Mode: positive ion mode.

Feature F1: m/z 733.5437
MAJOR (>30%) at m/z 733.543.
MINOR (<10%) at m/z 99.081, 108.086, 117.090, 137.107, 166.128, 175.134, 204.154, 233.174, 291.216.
Tentatively CCCCCCCCCCCCCCCCCCOCCOCCOCCOCCOCCOCCOCCOCCOCCOCCO or a related isomer (C38H78O11, [M+Na]+). Likely class: Organooxygen compounds. This ion alone may not settle the call. Observed at 494 s.

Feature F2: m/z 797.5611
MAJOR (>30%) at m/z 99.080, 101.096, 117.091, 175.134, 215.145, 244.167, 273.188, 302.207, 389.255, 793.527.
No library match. Formula: undetermined. Small ions: 101.096 C6H13O+. Observed at 495 s.

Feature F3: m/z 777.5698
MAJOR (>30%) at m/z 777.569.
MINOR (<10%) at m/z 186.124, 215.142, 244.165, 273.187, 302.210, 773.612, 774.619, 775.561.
Composition C40H82NaO12+; not identified further. This ion alone may not settle the call. Observed at 493 s.

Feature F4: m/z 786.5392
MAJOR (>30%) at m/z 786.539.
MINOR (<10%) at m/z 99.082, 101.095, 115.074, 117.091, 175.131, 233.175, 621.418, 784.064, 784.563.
Ion formula probably C46H77NO7P+. A better scan would help confirm this. Observed at 499 s.

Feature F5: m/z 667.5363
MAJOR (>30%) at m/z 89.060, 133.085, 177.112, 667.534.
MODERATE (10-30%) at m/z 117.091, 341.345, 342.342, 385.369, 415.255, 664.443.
Fragments: 415.255 C18H39O10+, 385.369 C24H49O3+, 117.091 C6H13O2+. Tentatively CCCCCCCCCCCCCCCCCCOCCOCCOCCOCCOCCOCCOCCOCCOCCO or a related isomer (C36H74O10, [M+H]+). Observed at 494 s.
Ranked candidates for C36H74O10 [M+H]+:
  0.40 CCCCCCCCCCCCCCCCCCOCCOCCOCCOCCOCCOCCOCCOCCOCCO
  0.60 not listed

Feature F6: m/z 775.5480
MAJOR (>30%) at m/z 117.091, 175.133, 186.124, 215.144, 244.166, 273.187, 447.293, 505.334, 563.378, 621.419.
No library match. Formula: undetermined. Small ions: 117.091 C6H13O2+. Observed at 498 s.

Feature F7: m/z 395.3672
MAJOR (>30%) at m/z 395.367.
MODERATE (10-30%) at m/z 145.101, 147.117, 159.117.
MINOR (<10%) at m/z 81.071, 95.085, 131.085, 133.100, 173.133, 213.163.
Fragment formulas: 159.117 C12H15+, 147.117 C11H15+, 145.101 C11H13+, 131.085 C10H11+. Ion formula probably C29H47+. Likely class: Steroids and steroid derivatives. Observed at 494 s.
Ranked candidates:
  0.19 Ikshusterol, CCC(CCC(C)C1CCC2C3C(O)C=C4CC(O)CCC4(C)C3CCC12C)C(C)C as [M+H-2H2O]+
  0.04 Stigmast-4-ene-3,6-diol, CCC(CCC(C)C1CCC2C3CC(O)C4=CC(O)CCC4(C)C3CCC12C)C(C)C as [M+H-2H2O]+
  0.04 CCC(CCC(C)C1CCC2C3C=CC4=CC=CCC4(C)C3CCC12C)C(C)C as [M+H]+
  0.73 not listed

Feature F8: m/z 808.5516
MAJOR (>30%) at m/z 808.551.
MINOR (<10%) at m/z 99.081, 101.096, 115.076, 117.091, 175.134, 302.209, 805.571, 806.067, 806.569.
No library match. Formula: undetermined. Small ions: 117.091 C6H13O2+, 115.076 C6H11O2+, 101.096 C6H13O+. Observed at 496 s.
